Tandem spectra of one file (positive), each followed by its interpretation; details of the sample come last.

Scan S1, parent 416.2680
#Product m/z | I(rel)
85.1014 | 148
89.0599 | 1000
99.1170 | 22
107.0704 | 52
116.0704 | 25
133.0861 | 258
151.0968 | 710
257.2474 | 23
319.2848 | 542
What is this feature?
[M+NH4]+ of C18H38O7S; probably 2-[2-(2-dodecoxyethoxy)ethoxy]ethyl hydrogen sulfate, CCCCCCCCCCCCOCCOCCOCCOS(=O)(=O)O or a near isomer. Likely class: Organic sulfuric acids and derivatives. Observed at 327 s.
Fragment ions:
85.1014 = C6H13+
89.0599 = C4H9O2+
107.0704 = C4H11O3+
133.0861 = C6H13O3+
151.0968 = C6H15O4+
319.2848 = C18H39O4+ (H3NO3S lost)
Candidates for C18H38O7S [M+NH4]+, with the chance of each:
2-[2-(2-dodecoxyethoxy)ethoxy]ethyl hydrogen sulfate, CCCCCCCCCCCCOCCOCCOCCOS(=O)(=O)O: 70%
not listed: 30%

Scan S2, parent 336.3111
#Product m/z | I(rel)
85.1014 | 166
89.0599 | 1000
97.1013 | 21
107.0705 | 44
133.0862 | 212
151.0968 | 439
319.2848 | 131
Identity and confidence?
[M+NH4]+ of C18H38O4; probably Triethylene Glycol Monododecyl Ether, CCCCCCCCCCCCOCCOCCOCCO or a near isomer. Likely class: Organooxygen compounds. Observed at 328 s.
Fragment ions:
85.1014 = C6H13+
107.0705 = C4H11O3+
151.0968 = C6H15O4+
319.2848 = C18H39O4+ (NH3 lost)
Candidates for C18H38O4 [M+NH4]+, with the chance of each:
Triethylene Glycol Monododecyl Ether, CCCCCCCCCCCCOCCOCCOCCO: 72%
2-[2-[2-(10-methylundecoxy)ethoxy]ethoxy]ethanol, CC(C)CCCCCCCCCOCCOCCOCCO: 6%
2-[2-[2-(3-methylundecoxy)ethoxy]ethoxy]ethanol, CCCCCCCCC(C)CCOCCOCCOCCO: 5%
2-[2-[2-(9-methylundecoxy)ethoxy]ethoxy]ethanol, CCC(C)CCCCCCCCOCCOCCOCCO: 4%
2-[2-[2-(5-methylundecoxy)ethoxy]ethoxy]ethanol, CCCCCCC(C)CCCCOCCOCCOCCO: 3%
not listed: 10%

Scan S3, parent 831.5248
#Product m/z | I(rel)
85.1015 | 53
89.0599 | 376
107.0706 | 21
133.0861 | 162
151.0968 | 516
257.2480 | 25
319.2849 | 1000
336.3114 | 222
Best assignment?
Small ions: 151.0968 C6H15O4+, 133.0861 C6H13O3+, 89.0599 C4H9O2+, 85.1015 C6H13+. Often a marker: 133.0861 (polyethylene glycol unit), 89.0599 (polyethylene glycol unit); isomers are possible. No confident formula. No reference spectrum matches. Observed at 329 s.

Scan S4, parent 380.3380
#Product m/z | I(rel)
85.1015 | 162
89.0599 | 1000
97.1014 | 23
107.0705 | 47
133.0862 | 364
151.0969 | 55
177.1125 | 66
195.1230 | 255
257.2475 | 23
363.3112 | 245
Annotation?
[M+NH4]+ of C20H42O5; probably 3,6,9,12-Tetraoxatetracosan-1-ol, CCCCCCCCCCCCOCCOCCOCCOCCO or a near isomer. Likely class: Organooxygen compounds. Observed at 330 s.
Fragment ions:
85.1015 = C6H13+
107.0705 = C4H11O3+
151.0969 = C6H15O4+
195.1230 = C8H19O5+
363.3112 = C20H43O5+ (NH3 lost)
Candidates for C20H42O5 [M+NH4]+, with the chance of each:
3,6,9,12-Tetraoxatetracosan-1-ol, CCCCCCCCCCCCOCCOCCOCCOCCO: 83%
2-[2-[2-[2-(3-methylundecoxy)ethoxy]ethoxy]ethoxy]ethanol, CCCCCCCCC(C)CCOCCOCCOCCOCCO: 6%
not listed: 11%

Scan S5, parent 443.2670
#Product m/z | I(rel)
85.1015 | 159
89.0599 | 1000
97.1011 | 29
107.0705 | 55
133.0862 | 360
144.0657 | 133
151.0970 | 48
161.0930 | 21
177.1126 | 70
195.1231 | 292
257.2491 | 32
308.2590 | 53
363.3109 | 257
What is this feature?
[M+H]+ of C20H42O8S; probably CCCCCCCCCCCCOCCOCCOCCOCCOS(=O)(=O)O or a near isomer. Likely class: Organic sulfuric acids and derivatives. Observed at 330 s.
Fragment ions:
85.1015 = C6H13+
89.0599 = C4H9O2+
107.0705 = C4H11O3+
133.0862 = C6H13O3+
151.0970 = C6H15O4+
177.1126 = C8H17O4+
195.1231 = C8H19O5+
363.3109 = C20H43O5+ (SO3 lost)
Candidates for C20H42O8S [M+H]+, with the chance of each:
CCCCCCCCCCCCOCCOCCOCCOCCOS(=O)(=O)O: 72%
not listed: 28%

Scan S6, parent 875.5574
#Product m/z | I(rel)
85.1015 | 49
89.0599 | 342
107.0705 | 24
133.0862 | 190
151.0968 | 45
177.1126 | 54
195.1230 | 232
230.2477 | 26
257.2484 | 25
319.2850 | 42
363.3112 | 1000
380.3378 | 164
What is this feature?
Small ions: 133.0862 C6H13O3+, 89.0599 C4H9O2+. Often a marker: 133.0862 (polyethylene glycol unit), 89.0599 (polyethylene glycol unit); isomers are possible. No confident formula. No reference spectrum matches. Observed at 330 s.

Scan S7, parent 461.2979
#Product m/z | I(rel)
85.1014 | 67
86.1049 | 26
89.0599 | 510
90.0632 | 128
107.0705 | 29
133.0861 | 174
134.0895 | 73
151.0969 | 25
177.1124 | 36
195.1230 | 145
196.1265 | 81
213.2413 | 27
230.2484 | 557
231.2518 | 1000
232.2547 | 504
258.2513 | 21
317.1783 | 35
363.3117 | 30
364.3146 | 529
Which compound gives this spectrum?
Best ion formula, uncertain: C20H46NO8S+. The selected precursor is its M+1 isotope peak. Observed at 331 s.

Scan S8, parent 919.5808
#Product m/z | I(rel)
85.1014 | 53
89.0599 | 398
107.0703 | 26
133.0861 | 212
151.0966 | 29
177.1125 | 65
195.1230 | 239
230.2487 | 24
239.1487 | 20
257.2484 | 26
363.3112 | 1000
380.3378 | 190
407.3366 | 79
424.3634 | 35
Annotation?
Small ions: 133.0861 C6H13O3+, 89.0599 C4H9O2+, 85.1014 C6H13+. Often a marker: 133.0861 (polyethylene glycol unit), 89.0599 (polyethylene glycol unit); isomers are possible. No confident formula. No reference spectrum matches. Observed at 332 s.

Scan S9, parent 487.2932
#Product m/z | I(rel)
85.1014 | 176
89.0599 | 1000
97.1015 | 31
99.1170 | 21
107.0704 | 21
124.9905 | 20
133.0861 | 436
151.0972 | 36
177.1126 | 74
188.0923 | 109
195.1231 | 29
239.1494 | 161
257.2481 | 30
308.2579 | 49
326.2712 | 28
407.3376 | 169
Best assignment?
[M+H]+ of C22H46O9S; a weak lead is C12-alkyl-5-ethoxy-sulfate, CCCCCCCCCCCCOCCOCCOCCOCCOCCOS(=O)(=O)O or something close to it. Likely class: Organic sulfuric acids and derivatives. Observed at 334 s.
Fragment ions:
85.1014 = C6H13+
89.0599 = C4H9O2+
133.0861 = C6H13O3+
177.1126 = C8H17O4+
239.1494 = C10H23O6+
407.3376 = C22H47O6+ (SO3 lost)
Candidates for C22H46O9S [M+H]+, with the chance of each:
C12-alkyl-5-ethoxy-sulfate, CCCCCCCCCCCCOCCOCCOCCOCCOCCOS(=O)(=O)O: 61%
not listed: 39%

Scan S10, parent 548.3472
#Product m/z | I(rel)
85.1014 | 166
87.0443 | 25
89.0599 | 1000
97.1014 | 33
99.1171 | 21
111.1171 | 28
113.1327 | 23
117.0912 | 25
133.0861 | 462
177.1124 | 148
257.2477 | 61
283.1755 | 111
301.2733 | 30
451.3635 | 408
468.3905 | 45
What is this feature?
[M+NH4]+ of C24H50O10S; a weak lead is CCCCCCCCCCCCOCCOCCOCCOCCOCCOCCOS(=O)(=O)O or something close to it. Likely class: Organic sulfuric acids and derivatives. Observed at 334 s.
Fragment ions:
85.1014 = C6H13+
89.0599 = C4H9O2+
133.0861 = C6H13O3+
177.1124 = C8H17O4+
257.2477 = C16H33O2+
283.1755 = C12H27O7+
451.3635 = C24H51O7+ (H3NO3S lost)
Candidates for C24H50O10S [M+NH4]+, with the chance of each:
CCCCCCCCCCCCOCCOCCOCCOCCOCCOCCOS(=O)(=O)O: 70%
not listed: 30%

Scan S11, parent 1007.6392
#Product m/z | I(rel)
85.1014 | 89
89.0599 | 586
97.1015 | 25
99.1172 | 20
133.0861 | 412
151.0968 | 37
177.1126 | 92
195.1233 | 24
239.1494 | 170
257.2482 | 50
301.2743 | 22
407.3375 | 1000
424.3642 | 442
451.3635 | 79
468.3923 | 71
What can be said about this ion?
Small ions: 133.0861 C6H13O3+, 89.0599 C4H9O2+, 85.1014 C6H13+. Often a marker: 133.0861 (polyethylene glycol unit), 89.0599 (polyethylene glycol unit); isomers are possible. No confident formula. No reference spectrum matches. Observed at 334 s.

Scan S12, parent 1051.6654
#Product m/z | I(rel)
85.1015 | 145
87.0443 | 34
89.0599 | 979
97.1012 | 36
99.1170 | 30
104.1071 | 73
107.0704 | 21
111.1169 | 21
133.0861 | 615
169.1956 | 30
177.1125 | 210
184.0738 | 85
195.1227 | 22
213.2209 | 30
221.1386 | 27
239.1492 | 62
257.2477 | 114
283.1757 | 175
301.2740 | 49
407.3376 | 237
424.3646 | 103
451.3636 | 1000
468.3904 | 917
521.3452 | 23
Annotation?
Small ions: 133.0861 C6H13O3+, 104.1071 C5H14NO+, 89.0599 C4H9O2+, 85.1015 C6H13+. Often a marker: 133.0861 (polyethylene glycol unit), 89.0599 (polyethylene glycol unit); isomers are possible. No confident formula. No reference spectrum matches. Observed at 335 s.

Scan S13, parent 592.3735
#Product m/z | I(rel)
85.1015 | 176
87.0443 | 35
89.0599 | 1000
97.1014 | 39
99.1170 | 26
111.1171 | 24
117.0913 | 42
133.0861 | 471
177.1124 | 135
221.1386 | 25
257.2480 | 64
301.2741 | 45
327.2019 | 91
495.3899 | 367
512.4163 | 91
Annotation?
[M+NH4]+ of C26H54O11S; a weak lead is CCCCCCCCCCCCOCCOCCOCCOCCOCCOCCOCCOS(=O)(=O)O or something close to it. Likely class: Organic sulfuric acids and derivatives. Observed at 335 s.
Fragment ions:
85.1015 = C6H13+
89.0599 = C4H9O2+
117.0913 = C6H13O2+
133.0861 = C6H13O3+
177.1124 = C8H17O4+
257.2480 = C16H33O2+
301.2741 = C18H37O3+
327.2019 = C14H31O8+
495.3899 = C26H55O8+ (H3NO3S lost)
Candidates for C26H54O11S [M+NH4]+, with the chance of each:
CCCCCCCCCCCCOCCOCCOCCOCCOCCOCCOCCOS(=O)(=O)O: 57%
not listed: 43%

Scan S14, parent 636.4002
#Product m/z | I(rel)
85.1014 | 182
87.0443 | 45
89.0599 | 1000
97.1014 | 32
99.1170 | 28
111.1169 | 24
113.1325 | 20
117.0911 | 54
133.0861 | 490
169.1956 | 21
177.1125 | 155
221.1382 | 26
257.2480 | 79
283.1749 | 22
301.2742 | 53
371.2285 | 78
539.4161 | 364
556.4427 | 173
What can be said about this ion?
[M+NH4]+ of C28H58O12S; probably CCCCCCCCCCCCOCCOCCOCCOCCOCCOCCOCCOCCOS(=O)(=O)O or a near isomer. Likely class: Organic sulfuric acids and derivatives. Observed at 335 s.
Fragment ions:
85.1014 = C6H13+
87.0443 = C4H7O2+
89.0599 = C4H9O2+
117.0911 = C6H13O2+
133.0861 = C6H13O3+
177.1125 = C8H17O4+
257.2480 = C16H33O2+
301.2742 = C18H37O3+
371.2285 = C16H35O9+
539.4161 = C28H59O9+ (H3NO3S lost)
Candidates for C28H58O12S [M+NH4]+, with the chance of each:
CCCCCCCCCCCCOCCOCCOCCOCCOCCOCCOCCOCCOS(=O)(=O)O: 72%
not listed: 28%

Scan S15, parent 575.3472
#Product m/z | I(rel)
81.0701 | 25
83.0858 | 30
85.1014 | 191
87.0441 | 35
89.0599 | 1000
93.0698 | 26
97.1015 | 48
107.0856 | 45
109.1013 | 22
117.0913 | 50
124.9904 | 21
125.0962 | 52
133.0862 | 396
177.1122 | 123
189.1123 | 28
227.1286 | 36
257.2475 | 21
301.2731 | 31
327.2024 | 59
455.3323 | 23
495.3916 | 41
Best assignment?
[M+H]+ of C26H54O11S; a weak lead is CCCCCCCCCCCCOCCOCCOCCOCCOCCOCCOCCOS(=O)(=O)O or something close to it. Likely class: Organic sulfuric acids and derivatives. Observed at 336 s.
Fragment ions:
85.1014 = C6H13+
89.0599 = C4H9O2+
97.1015 = C7H13+
107.0856 = C8H11+
117.0913 = C6H13O2+
125.0962 = C8H13O+
133.0862 = C6H13O3+
177.1122 = C8H17O4+
327.2024 = C14H31O8+
495.3916 = C26H55O8+ (SO3 lost)
Candidates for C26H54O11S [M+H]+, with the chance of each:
CCCCCCCCCCCCOCCOCCOCCOCCOCCOCCOCCOS(=O)(=O)O: 59%
not listed: 41%

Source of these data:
Species named by the depositors: Homo sapiens
Instrument: Q Exactive
Setting: house
Extract: ethanol
Material: surface swab
Dataset: Homechem LCMS data
